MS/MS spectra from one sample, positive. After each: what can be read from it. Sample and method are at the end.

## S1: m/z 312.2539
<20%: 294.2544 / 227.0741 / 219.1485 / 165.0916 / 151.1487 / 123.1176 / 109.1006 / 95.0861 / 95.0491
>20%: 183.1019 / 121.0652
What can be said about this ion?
[M+NH4]+ of C18H30O3, probably NP-40, CC(C)(C)CC(C)(C)c1ccc(OCCOCCO)cc1. Elutes at 6.6 min.
Chance of each structure for C18H30O3 [M+NH4]+: NP-40, CC(C)(C)CC(C)(C)c1ccc(OCCOCCO)cc1, p=0.75 | other, p=0.25
Assigned peaks: 183.1019 C10H15O3+ (piece *c1ccc(OCCOCCO)cc1) | 165.0916 C10H13O2+ (loss of C8H21NO) | 151.1487 C11H19+ (loss of C7H15NO3) | 123.1176 C9H15+ (loss of C9H19NO3) | 121.0652 C8H9O+ (loss of C10H25NO2) | 109.1006 C8H13+ | 95.0861 C7H11+ | 95.0491 C6H7O+

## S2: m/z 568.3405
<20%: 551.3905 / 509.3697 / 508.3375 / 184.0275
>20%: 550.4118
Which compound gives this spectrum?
The ion is C30H51NO7P+. A better scan would help confirm this. Much of the strong signal is not assigned to this ion. Elutes at 6.7 min.

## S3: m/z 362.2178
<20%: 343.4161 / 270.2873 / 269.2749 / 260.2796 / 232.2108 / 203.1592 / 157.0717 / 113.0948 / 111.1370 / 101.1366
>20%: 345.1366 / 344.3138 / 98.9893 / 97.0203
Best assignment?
The ion is C17H32NO7+. A better scan would help confirm this. Much of the strong signal is not assigned to this ion. Elutes at 6.7 min.

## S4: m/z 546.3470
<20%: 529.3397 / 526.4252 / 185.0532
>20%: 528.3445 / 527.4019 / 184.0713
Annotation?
Ion formula probably C28H51NO7P+. What was isolated is the M+2 isotope of that ion. Elutes at 6.7 min.

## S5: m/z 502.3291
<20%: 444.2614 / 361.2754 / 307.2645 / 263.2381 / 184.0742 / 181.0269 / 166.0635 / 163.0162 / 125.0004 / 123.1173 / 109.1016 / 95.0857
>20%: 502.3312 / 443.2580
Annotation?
Probably LPC O-18:4, C26H48NO6P, as [M+H]+. Elutes at 6.9 min.
Assigned peaks: 502.3312 C26H49NO6P+ (precursor) | 443.2580 C23H40O6P+ (loss of C3H9N) | 361.2754 C23H37O3+ (loss of C3H12NO3P) | 263.2381 C18H31O+ | 184.0742 C5H15NO4P+ | 181.0269 C5H10O5P+ | 163.0162 C5H8O4P+ | 125.0004 C2H6O4P+ | 95.0857 C7H11+

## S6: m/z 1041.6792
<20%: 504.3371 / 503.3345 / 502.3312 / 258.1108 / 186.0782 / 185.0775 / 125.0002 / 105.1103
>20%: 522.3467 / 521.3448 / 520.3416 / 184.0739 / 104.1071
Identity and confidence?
Ion formula probably C52H101N2O14P2+. What was isolated is the M+2 isotope of that ion. Elutes at 6.9 min.

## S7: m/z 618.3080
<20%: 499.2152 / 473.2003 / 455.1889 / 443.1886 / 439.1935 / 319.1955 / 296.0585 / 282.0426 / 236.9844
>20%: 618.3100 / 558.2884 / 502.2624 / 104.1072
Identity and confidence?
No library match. No formula scored well. Neutral losses: C2H4O2 to 558.2884. Small ions: 104.1072 C5H14NO+. Elutes at 6.9 min.

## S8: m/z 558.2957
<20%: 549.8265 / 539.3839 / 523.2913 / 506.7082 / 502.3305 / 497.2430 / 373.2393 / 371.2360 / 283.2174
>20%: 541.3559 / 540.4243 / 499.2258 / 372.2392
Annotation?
The ion is C26H50KNO7P+. This ion alone may not settle the call. Elutes at 7.0 min.

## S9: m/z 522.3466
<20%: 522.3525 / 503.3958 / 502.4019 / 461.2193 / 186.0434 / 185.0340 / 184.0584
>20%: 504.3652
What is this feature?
Ion formula probably C26H51NO7P+. What was isolated is the M+2 isotope of that ion. Elutes at 7.0 min.

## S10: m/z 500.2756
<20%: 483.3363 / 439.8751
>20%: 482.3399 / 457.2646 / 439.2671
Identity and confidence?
The ion is C23H44NNaO7P+. A better scan would help confirm this. Elutes at 7.1 min.

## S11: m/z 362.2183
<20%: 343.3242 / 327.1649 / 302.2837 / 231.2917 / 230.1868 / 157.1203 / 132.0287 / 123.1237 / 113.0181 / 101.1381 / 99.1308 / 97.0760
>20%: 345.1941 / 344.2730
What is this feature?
The ion is C17H32NO7+. A better scan would help confirm this. Elutes at 7.1 min.

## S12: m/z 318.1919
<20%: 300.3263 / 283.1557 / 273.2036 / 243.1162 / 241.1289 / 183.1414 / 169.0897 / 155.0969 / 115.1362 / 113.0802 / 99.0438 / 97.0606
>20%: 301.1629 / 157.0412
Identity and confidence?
The ion is C15H28NO6+. A better scan would help confirm this. Elutes at 7.2 min.

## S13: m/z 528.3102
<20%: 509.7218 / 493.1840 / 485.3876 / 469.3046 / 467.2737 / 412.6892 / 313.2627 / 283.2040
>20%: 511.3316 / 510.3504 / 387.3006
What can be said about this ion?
The ion is C27H47NO7P+. A better scan would help confirm this. Elutes at 7.2 min.

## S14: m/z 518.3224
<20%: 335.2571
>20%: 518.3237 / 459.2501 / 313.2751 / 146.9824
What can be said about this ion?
Tentatively the lipid LPC 16:0 (C24H50NO7P, [M+Na]+). Elutes at 7.2 min.
Assigned peaks: 518.3237 C24H50NNaO7P+ (precursor) | 459.2501 C21H41NaO7P+ (loss of C3H9N) | 313.2751 C19H37O3+ | 146.9824 C2H5NaO4P+

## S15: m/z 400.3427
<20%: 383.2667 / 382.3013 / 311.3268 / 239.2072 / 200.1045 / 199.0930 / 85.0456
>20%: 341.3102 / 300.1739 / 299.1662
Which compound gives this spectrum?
The ion is C23H46NO4+. A better scan would help confirm this. Elutes at 7.3 min.

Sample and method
Organism or sample type: Homo sapiens
MS platform: LTQ Velos ETD
Clinical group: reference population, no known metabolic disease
Material: blood plasma
Method: LC-MS/MS lipidomics positive mode
Study: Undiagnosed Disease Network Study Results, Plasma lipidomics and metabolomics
